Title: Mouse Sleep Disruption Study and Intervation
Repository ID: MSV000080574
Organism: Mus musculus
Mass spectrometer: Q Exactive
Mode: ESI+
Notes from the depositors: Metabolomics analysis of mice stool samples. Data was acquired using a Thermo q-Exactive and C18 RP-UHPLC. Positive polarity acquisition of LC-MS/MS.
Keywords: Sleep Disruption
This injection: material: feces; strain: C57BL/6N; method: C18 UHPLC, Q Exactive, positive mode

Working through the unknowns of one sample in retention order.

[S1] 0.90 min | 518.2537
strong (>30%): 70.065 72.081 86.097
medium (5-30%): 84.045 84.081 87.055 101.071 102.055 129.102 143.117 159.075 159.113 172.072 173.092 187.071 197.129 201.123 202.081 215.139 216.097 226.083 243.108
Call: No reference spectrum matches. No formula scored well. Low-mass fragments fit 173.092 C7H13N2O3+, 102.055 C4H8NO2+, 101.071 C4H9N2O+, 87.055 C3H7N2O+, 86.097 C5H12N+, 84.081 C5H10N+, 84.045 C4H6NO+, 72.081 C4H10N+, 70.065 C4H8N+.

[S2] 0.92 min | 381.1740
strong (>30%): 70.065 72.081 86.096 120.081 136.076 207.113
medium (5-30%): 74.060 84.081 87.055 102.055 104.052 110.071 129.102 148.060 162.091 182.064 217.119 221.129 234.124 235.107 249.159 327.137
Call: Best ion formula, uncertain: C17H25N4O6+. Confidence 0.56.
Fragment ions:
m/z 70.065 C4H8N+
m/z 72.081 C4H10N+
m/z 74.060 C3H8NO+
m/z 84.081 C5H10N+
m/z 86.096 C5H12N+
m/z 87.055 C3H7N2O+
m/z 102.055 C4H8NO2+
m/z 110.071 C5H8N3+
m/z 120.081 C8H10N+
m/z 136.076 C8H10NO+
m/z 148.060 C5H10NO4+
m/z 162.091 C10H12NO+
m/z 207.113 C11H15N2O2+
m/z 217.119 C9H17N2O4+
m/z 221.129 C12H17N2O2+
m/z 234.124 C12H16N3O2+
m/z 235.107 C12H15N2O3+
m/z 249.159 C14H21N2O2+
Structure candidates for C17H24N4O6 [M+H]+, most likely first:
0.14 Asn-Phe-Thr, CC(O)C(NC(=O)C(Cc1ccccc1)NC(=O)C(N)CC(N)=O)C(=O)O
0.86 not listed

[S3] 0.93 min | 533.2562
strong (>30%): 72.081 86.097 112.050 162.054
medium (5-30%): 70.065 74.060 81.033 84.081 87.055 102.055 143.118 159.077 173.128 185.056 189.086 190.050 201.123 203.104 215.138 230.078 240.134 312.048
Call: [2M+H]+ of C13H18N2O4; a weak lead is H-Thr-Phe-OH, CC(O)C(N)C(=O)NC(Cc1ccccc1)C(=O)O or something close to it. Another ion of the same compound would help confirm this. Confidence 0.52.
Fragment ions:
m/z 70.065 C4H8N+
m/z 72.081 C4H10N+
m/z 74.060 C3H8NO+
m/z 81.033 C5H5O+
m/z 84.081 C5H10N+
m/z 86.097 C5H12N+
m/z 87.055 C3H7N2O+
m/z 102.055 C4H8NO2+
m/z 112.050 C4H6N3O+
m/z 143.118 C7H15N2O+
m/z 159.077 C6H11N2O3+
m/z 162.054 C9H8NO2+
m/z 173.128 C8H17N2O2+
m/z 185.056 C7H9N2O4+
m/z 189.086 C7H13N2O4+
m/z 190.050 C10H8NO3+
m/z 201.123 C9H17N2O3+
m/z 215.138 C10H19N2O3+
m/z 230.078 C8H12N3O5+
m/z 240.134 C11H18N3O3+
m/z 312.048 C11H10N3O8+

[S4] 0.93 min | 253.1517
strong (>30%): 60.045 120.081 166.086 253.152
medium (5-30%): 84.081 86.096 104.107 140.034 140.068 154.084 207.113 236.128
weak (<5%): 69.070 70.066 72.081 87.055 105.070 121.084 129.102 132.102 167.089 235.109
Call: Best ion formula, uncertain: C11H22N2NaO3+. Confidence 0.72.
Fragment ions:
m/z 60.045 C2H6NO+
m/z 69.070 C5H9+
m/z 70.066 C4H8N+
m/z 72.081 C4H10N+
m/z 84.081 C5H10N+
m/z 86.096 C5H12N+
m/z 87.055 C3H7N2O+
m/z 104.107 C5H14NO+
m/z 105.070 C8H9+
m/z 120.081 C8H10N+
m/z 132.102 C6H14NO2+
m/z 140.068 C5H11NNaO2+
m/z 154.084 C6H13NNaO2+ (C5H9NO lost)
m/z 166.086 C9H12NO2+ (C2H10NNaO lost)
m/z 253.152 C11H22N2NaO3+ precursor

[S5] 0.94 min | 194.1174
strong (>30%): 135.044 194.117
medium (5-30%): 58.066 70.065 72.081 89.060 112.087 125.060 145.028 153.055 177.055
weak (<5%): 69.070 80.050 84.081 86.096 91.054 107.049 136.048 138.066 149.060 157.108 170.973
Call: Likely formula C11H15NO2 ([M+H]+, ion C11H16NO2+). Confidence 0.83.
Fragment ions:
m/z 58.066 C3H8N+
m/z 69.070 C5H9+
m/z 70.065 C4H8N+
m/z 72.081 C4H10N+
m/z 80.050 C5H6N+
m/z 84.081 C5H10N+
m/z 86.096 C5H12N+
m/z 91.054 C7H7+
m/z 107.049 C7H7O+ (C4H9NO lost)
m/z 125.060 C7H9O2+ (C4H7N lost)
m/z 135.044 C8H7O2+ (C3H9N lost)
m/z 149.060 C9H9O2+ (C2H7N lost)
m/z 194.117 C11H16NO2+ precursor

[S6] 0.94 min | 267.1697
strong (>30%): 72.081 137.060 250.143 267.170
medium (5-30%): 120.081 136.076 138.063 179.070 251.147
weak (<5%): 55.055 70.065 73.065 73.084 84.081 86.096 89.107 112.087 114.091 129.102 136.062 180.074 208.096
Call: Likely COc1cc(CCC(=O)NCCCCN)ccc1O (C14H22N2O3, [M+H]+). Class: Phenols. Confidence 0.75.
Fragment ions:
m/z 72.081 C4H10N+ (*CCCCN)
m/z 86.096 C5H12N+
m/z 89.107 C4H13N2+ (*NCCCCN)
m/z 120.081 C8H10N+
m/z 136.076 C8H10NO+
m/z 137.060 C8H9O2+ (*Cc1ccc(O)c(OC)c1)
m/z 179.070 C10H11O3+ (*C(=O)CCc1ccc(O)c(OC)c1)
m/z 250.143 C14H20NO3+ (NH3 lost)
m/z 267.170 C14H23N2O3+ precursor
Structure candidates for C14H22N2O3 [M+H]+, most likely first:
0.75 COc1cc(CCC(=O)NCCCCN)ccc1O
0.25 not listed

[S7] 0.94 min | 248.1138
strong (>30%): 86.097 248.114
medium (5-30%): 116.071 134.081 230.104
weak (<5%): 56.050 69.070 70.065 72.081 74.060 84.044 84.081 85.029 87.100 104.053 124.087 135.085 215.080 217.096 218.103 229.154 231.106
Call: Likely formula C11H13N5O2 ([M+H]+, ion C11H14N5O2+).

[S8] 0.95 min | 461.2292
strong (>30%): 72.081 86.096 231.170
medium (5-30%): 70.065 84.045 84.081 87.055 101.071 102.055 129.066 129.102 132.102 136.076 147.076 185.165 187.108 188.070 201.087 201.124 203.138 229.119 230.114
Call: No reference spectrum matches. Ranked ion formulas (unconfirmed): C24H33N2O7+ 0.09. Low-mass fragments fit 132.102 C6H14NO2+, 129.066 C5H9N2O2+, 102.055 C4H8NO2+, 101.071 C4H9N2O+, 87.055 C3H7N2O+, 86.096 C5H12N+, 84.081 C5H10N+, 84.045 C4H6NO+, 72.081 C4H10N+, 70.065 C4H8N+.

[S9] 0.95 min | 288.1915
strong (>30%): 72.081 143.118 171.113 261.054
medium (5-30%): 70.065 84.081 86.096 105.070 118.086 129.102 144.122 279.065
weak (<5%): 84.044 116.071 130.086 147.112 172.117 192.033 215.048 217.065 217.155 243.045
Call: [M+H]+ of C13H25N3O4; a weak lead is Ala-Val-Val, CC(N)C(=O)NC(C(=O)NC(C(=O)O)C(C)C)C(C)C or something close to it. Confidence 0.60.
Fragment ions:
m/z 70.065 C4H8N+
m/z 72.081 C4H10N+
m/z 84.081 C5H10N+
m/z 86.096 C5H12N+
m/z 105.070 C8H9+
m/z 118.086 C5H12NO2+
m/z 143.118 C7H15N2O+
m/z 171.113 C8H15N2O2+
Structure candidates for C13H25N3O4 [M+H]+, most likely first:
0.60 Ala-Val-Val, CC(N)C(=O)NC(C(=O)NC(C(=O)O)C(C)C)C(C)C
0.40 not listed

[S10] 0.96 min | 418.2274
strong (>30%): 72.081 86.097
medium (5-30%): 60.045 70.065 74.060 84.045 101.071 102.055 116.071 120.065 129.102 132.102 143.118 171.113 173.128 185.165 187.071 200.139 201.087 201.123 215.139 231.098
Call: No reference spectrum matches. No formula scored well. Low-mass fragments fit 120.065 C4H10NO3+, 116.071 C5H10NO2+, 102.055 C4H8NO2+, 101.071 C4H9N2O+, 86.097 C5H12N+, 84.045 C4H6NO+, 74.060 C3H8NO+, 72.081 C4H10N+, 70.065 C4H8N+, 60.045 C2H6NO+.

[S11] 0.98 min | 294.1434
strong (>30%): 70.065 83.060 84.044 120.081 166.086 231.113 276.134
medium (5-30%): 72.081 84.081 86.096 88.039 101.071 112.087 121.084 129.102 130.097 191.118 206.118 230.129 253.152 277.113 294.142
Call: [M+H]+ of C14H19N3O4; a weak lead is Gln-Phe, NC(=O)CCC(N)C(=O)NC(Cc1ccccc1)C(=O)O or something close to it. Confidence 0.66.
Fragment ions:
m/z 70.065 C4H8N+
m/z 72.081 C4H10N+
m/z 83.060 C4H7N2+
m/z 84.044 C4H6NO+
m/z 84.081 C5H10N+
m/z 86.096 C5H12N+
m/z 88.039 C3H6NO2+
m/z 101.071 C4H9N2O+
m/z 112.087 C5H10N3+
m/z 120.081 C8H10N+
m/z 130.097 C5H12N3O+
m/z 166.086 C9H12NO2+
m/z 191.118 C11H15N2O+
m/z 206.118 C12H16NO2+ (C2H4N2O2 lost)
m/z 230.129 C13H16N3O+ (CH2O2 + H2O lost)
m/z 231.113 C13H15N2O2+ (CH5NO2 lost)
m/z 276.134 C14H18N3O3+ (H2O lost)
m/z 294.142 C14H20N3O4+ precursor
Structure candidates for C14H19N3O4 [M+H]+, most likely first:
0.66 Gln-Phe, NC(=O)CCC(N)C(=O)NC(Cc1ccccc1)C(=O)O
0.34 not listed

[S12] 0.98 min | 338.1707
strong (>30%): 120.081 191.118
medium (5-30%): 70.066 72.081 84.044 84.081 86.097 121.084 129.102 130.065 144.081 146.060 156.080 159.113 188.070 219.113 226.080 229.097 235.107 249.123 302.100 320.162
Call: [M+H]+ of C16H23N3O5; a weak lead is Ala-Phe-Thr, CC(N)C(=O)NC(Cc1ccccc1)C(=O)NC(C(=O)O)C(C)O or something close to it. Confidence 0.50.
Fragment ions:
m/z 70.066 C4H8N+
m/z 72.081 C4H10N+
m/z 84.044 C4H6NO+
m/z 84.081 C5H10N+
m/z 86.097 C5H12N+
m/z 120.081 C8H10N+
m/z 130.065 C9H8N+
m/z 144.081 C10H10N+
m/z 146.060 C9H8NO+
m/z 156.080 C11H10N+
m/z 159.113 C7H15N2O2+
m/z 188.070 C11H10NO2+
m/z 191.118 C11H15N2O+
m/z 219.113 C12H15N2O2+
m/z 229.097 C13H13N2O2+
m/z 235.107 C12H15N2O3+
m/z 249.123 C13H17N2O3+ (C3H7NO2 lost)
m/z 320.162 C16H22N3O4+ (H2O lost)
Structure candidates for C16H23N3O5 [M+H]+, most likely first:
0.09 Ala-Phe-Thr, CC(N)C(=O)NC(Cc1ccccc1)C(=O)NC(C(=O)O)C(C)O
0.04 Phe-Ala-Thr, CC(NC(=O)C(N)Cc1ccccc1)C(=O)NC(C(=O)O)C(C)O
0.87 not listed

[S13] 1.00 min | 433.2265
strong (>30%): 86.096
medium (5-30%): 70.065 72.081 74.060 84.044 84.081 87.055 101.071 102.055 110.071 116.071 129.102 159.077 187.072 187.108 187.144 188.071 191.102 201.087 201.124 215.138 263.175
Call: Best ion formula, uncertain: C18H33N4O8+. Confidence 0.69.
Fragment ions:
m/z 70.065 C4H8N+
m/z 72.081 C4H10N+
m/z 74.060 C3H8NO+
m/z 84.044 C4H6NO+
m/z 84.081 C5H10N+
m/z 86.096 C5H12N+
m/z 87.055 C3H7N2O+
m/z 101.071 C4H9N2O+
m/z 102.055 C4H8NO2+
m/z 110.071 C5H8N3+
m/z 116.071 C5H10NO2+
m/z 159.077 C6H11N2O3+
m/z 187.072 C7H11N2O4+
m/z 187.108 C8H15N2O3+
m/z 187.144 C9H19N2O2+
m/z 188.071 C11H10NO2+
m/z 191.102 C7H15N2O4+
m/z 201.087 C8H13N2O4+
m/z 201.124 C9H17N2O3+
m/z 215.138 C10H19N2O3+
m/z 263.175 C15H23N2O2+

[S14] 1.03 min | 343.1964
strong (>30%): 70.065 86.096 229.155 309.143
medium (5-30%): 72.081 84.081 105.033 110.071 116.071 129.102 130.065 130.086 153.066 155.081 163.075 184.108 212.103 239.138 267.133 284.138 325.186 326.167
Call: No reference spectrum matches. Ranked ion formulas (unconfirmed): C15H27N4O5+ 0.87. If right, neutral C15H26N4O5, [M+H]+. Assuming C15H27N4O5+: fragment formulas: 325.186 C15H25N4O4+, 267.133 C13H19N2O4+, 239.138 C12H19N2O3+, 229.155 C11H21N2O3+, 212.103 C9H14N3O3+, 184.108 C8H14N3O2+, 163.075 C10H11O2+, 155.081 C7H11N2O2+, 153.066 C7H9N2O2+, 130.086 C6H12NO2+, 130.065 C9H8N+, 116.071 C5H10NO2+, 110.071 C5H8N3+, 105.033 C7H5O+, 86.096 C5H12N+, 84.081 C5H10N+, 72.081 C4H10N+, 70.065 C4H8N+. Neutral losses: H2O to 325.186.

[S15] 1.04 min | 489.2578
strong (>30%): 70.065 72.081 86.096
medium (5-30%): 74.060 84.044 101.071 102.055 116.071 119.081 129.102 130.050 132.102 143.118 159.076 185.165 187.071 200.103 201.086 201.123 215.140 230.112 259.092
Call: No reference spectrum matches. No formula scored well. Low-mass fragments fit 130.050 C5H8NO3+, 119.081 C4H11N2O2+, 116.071 C5H10NO2+, 102.055 C4H8NO2+, 101.071 C4H9N2O+, 86.096 C5H12N+, 84.044 C4H6NO+, 74.060 C3H8NO+, 72.081 C4H10N+, 70.065 C4H8N+.

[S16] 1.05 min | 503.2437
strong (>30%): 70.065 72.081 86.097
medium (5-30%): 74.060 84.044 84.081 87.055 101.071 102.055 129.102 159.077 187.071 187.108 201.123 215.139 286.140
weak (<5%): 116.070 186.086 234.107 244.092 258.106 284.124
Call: Best ion formula, uncertain: C20H35N6O9+. This scan alone may not settle the call. Confidence 0.71.
Fragment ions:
m/z 70.065 C4H8N+
m/z 72.081 C4H10N+
m/z 74.060 C3H8NO+
m/z 84.044 C4H6NO+
m/z 84.081 C5H10N+
m/z 86.097 C5H12N+
m/z 87.055 C3H7N2O+
m/z 101.071 C4H9N2O+
m/z 102.055 C4H8NO2+
m/z 116.070 C5H10NO2+
m/z 159.077 C6H11N2O3+
m/z 187.071 C7H11N2O4+
m/z 187.108 C8H15N2O3+
m/z 201.123 C9H17N2O3+
m/z 215.139 C10H19N2O3+
m/z 244.092 C9H14N3O5+
m/z 284.124 C12H18N3O5+
m/z 286.140 C12H20N3O5+

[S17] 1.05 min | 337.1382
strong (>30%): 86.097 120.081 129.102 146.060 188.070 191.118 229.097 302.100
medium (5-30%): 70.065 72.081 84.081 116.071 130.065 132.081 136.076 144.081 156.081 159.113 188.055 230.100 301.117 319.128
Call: Likely formula C16H20N2O6 ([M+H]+, ion C16H21N2O6+). Class: Carboxylic acids and derivatives. This scan alone may not settle the call. Confidence 0.86.
Fragment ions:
m/z 70.065 C4H8N+
m/z 72.081 C4H10N+
m/z 84.081 C5H10N+
m/z 86.097 C5H12N+
m/z 116.071 C5H10NO2+
m/z 120.081 C8H10N+
m/z 130.065 C9H8N+
m/z 132.081 C9H10N+
m/z 136.076 C8H10NO+
m/z 144.081 C10H10N+
m/z 146.060 C9H8NO+
m/z 156.081 C11H10N+
m/z 159.113 C7H15N2O2+
m/z 188.055 C7H10NO5+
m/z 188.070 C11H10NO2+
m/z 191.118 C11H15N2O+
m/z 229.097 C13H13N2O2+
m/z 301.117 C16H17N2O4+ (2 H2O lost)
m/z 302.100 C16H16NO5+ (H2O + NH3 lost)
m/z 319.128 C16H19N2O5+ (H2O lost)

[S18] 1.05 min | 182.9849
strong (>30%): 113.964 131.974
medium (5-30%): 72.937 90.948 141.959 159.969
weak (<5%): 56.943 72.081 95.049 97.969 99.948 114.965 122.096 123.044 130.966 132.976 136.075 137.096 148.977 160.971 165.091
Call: Reads as inorganic or metal-containing ion. Confidence 0.80.

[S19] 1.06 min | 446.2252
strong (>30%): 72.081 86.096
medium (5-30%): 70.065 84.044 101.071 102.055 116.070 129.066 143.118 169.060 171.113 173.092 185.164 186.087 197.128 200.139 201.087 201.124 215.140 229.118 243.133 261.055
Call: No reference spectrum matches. No formula scored well. Low-mass fragments fit 173.092 C7H13N2O3+, 169.060 C7H9N2O3+, 129.066 C5H9N2O2+, 116.070 C5H10NO2+, 102.055 C4H8NO2+, 101.071 C4H9N2O+, 86.096 C5H12N+, 84.044 C4H6NO+, 72.081 C4H10N+, 70.065 C4H8N+.

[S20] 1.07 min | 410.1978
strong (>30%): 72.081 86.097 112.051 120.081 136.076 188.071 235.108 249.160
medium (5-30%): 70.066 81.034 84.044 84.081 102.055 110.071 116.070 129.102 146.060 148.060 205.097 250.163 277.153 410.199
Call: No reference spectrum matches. No formula scored well. Low-mass fragments fit 120.081 C8H10N+, 116.070 C5H10NO2+, 102.055 C4H8NO2+, 86.097 C5H12N+, 84.081 C5H10N+, 84.044 C4H6NO+, 72.081 C4H10N+, 70.066 C4H8N+.

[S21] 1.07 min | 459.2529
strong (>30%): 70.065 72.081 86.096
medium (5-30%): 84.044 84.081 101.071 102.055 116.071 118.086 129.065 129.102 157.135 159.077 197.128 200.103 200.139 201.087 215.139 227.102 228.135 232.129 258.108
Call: Likely formula C19H34N6O7 ([M+H]+, ion C19H35N6O7+). This scan alone may not settle the call. Confidence 0.72.
Fragment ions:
m/z 70.065 C4H8N+
m/z 72.081 C4H10N+
m/z 84.044 C4H6NO+
m/z 84.081 C5H10N+
m/z 86.096 C5H12N+
m/z 101.071 C4H9N2O+
m/z 102.055 C4H8NO2+
m/z 116.071 C5H10NO2+
m/z 118.086 C5H12NO2+
m/z 129.065 C5H9N2O2+
m/z 159.077 C6H11N2O3+
m/z 197.128 C10H17N2O2+
m/z 200.103 C8H14N3O3+
m/z 200.139 C9H18N3O2+
m/z 215.139 C10H19N2O3+
m/z 227.102 C10H15N2O4+
m/z 228.135 C10H18N3O3+
m/z 232.129 C9H18N3O4+
m/z 258.108 C10H16N3O5+

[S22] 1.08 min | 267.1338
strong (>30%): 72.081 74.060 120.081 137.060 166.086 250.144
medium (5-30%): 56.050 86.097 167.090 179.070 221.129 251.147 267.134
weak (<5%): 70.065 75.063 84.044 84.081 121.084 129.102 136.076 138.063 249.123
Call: Likely H-Thr-Phe-OH, CC(O)C(N)C(=O)NC(Cc1ccccc1)C(=O)O or a close isomer (C13H18N2O4, [M+H]+). Confidence 0.81.
Fragment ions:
m/z 56.050 C3H6N+
m/z 70.065 C4H8N+
m/z 72.081 C4H10N+
m/z 74.060 C3H8NO+
m/z 84.044 C4H6NO+
m/z 86.097 C5H12N+
m/z 120.081 C8H10N+
m/z 137.060 C8H9O2+
m/z 166.086 C9H12NO2+
m/z 179.070 C10H11O3+ (C3H8N2O lost)
m/z 221.129 C12H17N2O2+ (CH2O2 lost)
m/z 249.123 C13H17N2O3+ (H2O lost)
m/z 267.134 C13H19N2O4+ precursor
Structure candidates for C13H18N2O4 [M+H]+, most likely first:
0.81 H-Thr-Phe-OH, CC(O)C(N)C(=O)NC(Cc1ccccc1)C(=O)O
0.19 not listed
